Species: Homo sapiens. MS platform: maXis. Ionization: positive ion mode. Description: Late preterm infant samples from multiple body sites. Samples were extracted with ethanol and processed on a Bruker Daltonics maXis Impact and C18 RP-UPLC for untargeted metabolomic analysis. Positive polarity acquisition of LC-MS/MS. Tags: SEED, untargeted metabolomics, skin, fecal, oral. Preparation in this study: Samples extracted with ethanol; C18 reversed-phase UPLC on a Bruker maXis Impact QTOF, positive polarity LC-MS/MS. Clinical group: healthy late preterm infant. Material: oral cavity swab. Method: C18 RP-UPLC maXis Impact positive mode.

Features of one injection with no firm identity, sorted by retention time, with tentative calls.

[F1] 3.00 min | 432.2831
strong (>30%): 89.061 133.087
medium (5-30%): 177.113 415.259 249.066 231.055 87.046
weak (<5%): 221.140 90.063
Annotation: Likely Nonaethylene glycol, OCCOCCOCCOCCOCCOCCOCCOCCOCCO (C18H38O10, [M+NH4]+).
Assigned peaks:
415.259 = C18H39O10+ (NH3 lost)
221.140 = C10H21O5+ (piece *CCOCCOCCOCCOCCO)
177.113 = C8H17O4+ (piece *CCOCCOCCOCCO)
133.087 = C6H13O3+ (piece *CCOCCOCCO)
89.061 = C4H9O2+ (piece *CCOCCO)
87.046 = C4H7O2+
Chance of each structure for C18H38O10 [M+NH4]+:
Nonaethylene glycol, OCCOCCOCCOCCOCCOCCOCCOCCOCCO: 0.86
not listed: 0.14

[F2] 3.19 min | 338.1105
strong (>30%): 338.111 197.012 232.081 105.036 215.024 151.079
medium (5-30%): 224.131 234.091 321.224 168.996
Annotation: Ion formula probably C18H18NaO5+. The selected precursor is its M+1 isotope peak.

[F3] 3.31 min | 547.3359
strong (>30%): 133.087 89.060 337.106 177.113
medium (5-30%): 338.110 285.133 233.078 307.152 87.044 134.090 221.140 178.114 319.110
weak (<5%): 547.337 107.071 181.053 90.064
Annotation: Likely dodecaethylene glycol, OCCOCCOCCOCCOCCOCCOCCOCCOCCOCCOCCOCCO (C24H50O13, [M+H]+).
Assigned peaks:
547.337 = C24H51O13+ (precursor)
285.133 = C14H21O6+
221.140 = C10H21O5+ (piece *CCOCCOCCOCCOCCO)
177.113 = C8H17O4+ (piece *CCOCCOCCOCCO)
133.087 = C6H13O3+ (piece *CCOCCOCCO)
107.071 = C4H11O3+ (piece *OCCOCCO)
89.060 = C4H9O2+ (piece *CCOCCO)
87.044 = C4H7O2+
Chance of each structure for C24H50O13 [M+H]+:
dodecaethylene glycol, OCCOCCOCCOCCOCCOCCOCCOCCOCCOCCOCCOCCO: 0.77
not listed: 0.23

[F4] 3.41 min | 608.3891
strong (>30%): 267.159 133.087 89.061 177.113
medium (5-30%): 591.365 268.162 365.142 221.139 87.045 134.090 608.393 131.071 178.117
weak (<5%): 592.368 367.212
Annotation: Tentatively HO-PEG13-OH, OCCOCCOCCOCCOCCOCCOCCOCCOCCOCCOCCOCCOCCO (C26H54O14, [M+NH4]+).
Assigned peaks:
608.393 = C26H58NO14+ (precursor)
591.365 = C26H55O14+ (NH3 lost)
267.159 = C15H23O4+
221.139 = C10H21O5+
177.113 = C8H17O4+
133.087 = C6H13O3+
131.071 = C6H11O3+
89.061 = C4H9O2+
87.045 = C4H7O2+
Chance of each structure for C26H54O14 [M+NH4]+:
HO-PEG13-OH, OCCOCCOCCOCCOCCOCCOCCOCCOCCOCCOCCOCCOCCO: 0.62
not listed: 0.38

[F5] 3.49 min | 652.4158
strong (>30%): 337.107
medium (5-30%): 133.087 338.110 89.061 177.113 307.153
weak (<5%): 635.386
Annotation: Ion formula probably C28H62NO15+.

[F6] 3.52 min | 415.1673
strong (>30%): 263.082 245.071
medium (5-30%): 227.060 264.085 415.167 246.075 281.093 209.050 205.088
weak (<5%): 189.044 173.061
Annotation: Candidate ion formulas, none certain: C22H27N2O4S+ (score 0.21, explains 98%).

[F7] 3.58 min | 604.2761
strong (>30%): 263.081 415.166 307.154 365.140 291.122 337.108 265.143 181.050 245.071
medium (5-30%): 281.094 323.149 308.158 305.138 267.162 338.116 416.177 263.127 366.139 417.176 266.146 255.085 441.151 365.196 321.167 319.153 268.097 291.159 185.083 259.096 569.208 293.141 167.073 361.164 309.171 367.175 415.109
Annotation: Ion formula probably C30H39N5NaO7+. Another ion of the same compound would help confirm this.

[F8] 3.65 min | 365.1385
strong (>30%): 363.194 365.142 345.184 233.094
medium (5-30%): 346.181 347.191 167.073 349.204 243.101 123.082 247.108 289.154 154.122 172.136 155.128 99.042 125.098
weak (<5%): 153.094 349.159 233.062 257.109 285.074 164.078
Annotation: Ion formula probably C20H22NaO5+. A better scan would help confirm this.

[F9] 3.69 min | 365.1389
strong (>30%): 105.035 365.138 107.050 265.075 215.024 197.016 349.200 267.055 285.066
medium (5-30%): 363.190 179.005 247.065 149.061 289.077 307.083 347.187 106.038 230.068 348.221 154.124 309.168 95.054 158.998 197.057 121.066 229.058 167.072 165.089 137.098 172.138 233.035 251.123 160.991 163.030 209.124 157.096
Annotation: Ion formula probably C20H22NaO5+. A better scan would help confirm this.

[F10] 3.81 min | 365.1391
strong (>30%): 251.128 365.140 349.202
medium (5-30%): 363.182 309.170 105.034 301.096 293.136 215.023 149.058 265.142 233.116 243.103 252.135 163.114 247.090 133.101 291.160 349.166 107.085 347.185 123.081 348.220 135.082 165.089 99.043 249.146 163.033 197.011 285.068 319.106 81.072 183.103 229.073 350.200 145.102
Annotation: Ion formula probably C20H22NaO5+. A better scan would help confirm this.

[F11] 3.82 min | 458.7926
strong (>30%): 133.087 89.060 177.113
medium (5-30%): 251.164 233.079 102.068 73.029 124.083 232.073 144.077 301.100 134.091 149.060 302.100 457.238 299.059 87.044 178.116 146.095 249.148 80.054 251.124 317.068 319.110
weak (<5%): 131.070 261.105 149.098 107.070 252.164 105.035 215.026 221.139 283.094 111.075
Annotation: Low-mass fragments fit 89.060 C4H9O2+, 87.044 C4H7O2+, 73.029 C3H5O2+. Possible markers: 89.060 (polyethylene glycol unit).

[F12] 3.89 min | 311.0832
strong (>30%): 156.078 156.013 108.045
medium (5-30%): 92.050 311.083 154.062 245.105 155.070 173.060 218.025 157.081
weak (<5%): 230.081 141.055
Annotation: Likely Sulfadimethoxine, COc1cc(NS(=O)(=O)c2ccc(N)cc2)nc(OC)n1 (C12H14N4O4S, [M+H]+).
Assigned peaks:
311.083 = C12H15N4O4S+ (precursor)
245.105 = C12H13N4O2+ (H2O2S lost)
218.025 = C6H8N3O4S+ (piece *S(=O)(=O)Nc1cc(OC)nc(OC)n1)
156.078 = C6H10N3O2+ (piece *Nc1cc(OC)nc(OC)n1)
156.013 = C6H6NO2S+ (piece *S(=O)(=O)c1ccc(N)cc1)
155.070 = C8H11O3+
154.062 = C6H8N3O2+ (piece *Nc1cc(OC)nc(OC)n1)
141.055 = C7H9O3+
108.045 = C6H6NO+
92.050 = C6H6N+ (piece *c1ccc(N)cc1)
Chance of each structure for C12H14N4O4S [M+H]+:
Sulfadimethoxine, COc1cc(NS(=O)(=O)c2ccc(N)cc2)nc(OC)n1: 0.79
sulphamoprine, COc1cc(OC)nc(NS(=O)(=O)c2ccc(N)cc2)n1: 0.09
Sulfadoxine, COc1ncnc(NS(=O)(=O)c2ccc(N)cc2)c1OC: 0.05
not listed: 0.07

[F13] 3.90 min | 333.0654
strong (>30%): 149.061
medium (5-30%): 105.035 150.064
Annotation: Likely Sulfadimethoxine, COc1cc(NS(=O)(=O)c2ccc(N)cc2)nc(OC)n1 (C12H14N4O4S, [M+Na]+). Another ion of the same compound would help confirm this.
Assigned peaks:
149.061 = C9H9O2+
105.035 = C7H5O+

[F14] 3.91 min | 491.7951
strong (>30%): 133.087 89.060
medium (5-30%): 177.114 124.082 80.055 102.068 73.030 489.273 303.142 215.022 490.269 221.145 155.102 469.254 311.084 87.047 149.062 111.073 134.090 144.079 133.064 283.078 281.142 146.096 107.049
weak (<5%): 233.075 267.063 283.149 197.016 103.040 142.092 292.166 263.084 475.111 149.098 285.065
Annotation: Low-mass fragments fit 89.060 C4H9O2+, 73.030 C3H5O2+. Possible markers: 89.060 (polyethylene glycol unit).

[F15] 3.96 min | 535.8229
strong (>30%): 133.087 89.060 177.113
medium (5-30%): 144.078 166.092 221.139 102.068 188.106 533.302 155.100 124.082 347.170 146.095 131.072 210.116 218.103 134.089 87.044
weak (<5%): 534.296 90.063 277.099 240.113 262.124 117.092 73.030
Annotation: Low-mass fragments fit 89.060 C4H9O2+, 87.044 C4H7O2+. Possible markers: 89.060 (polyethylene glycol unit).
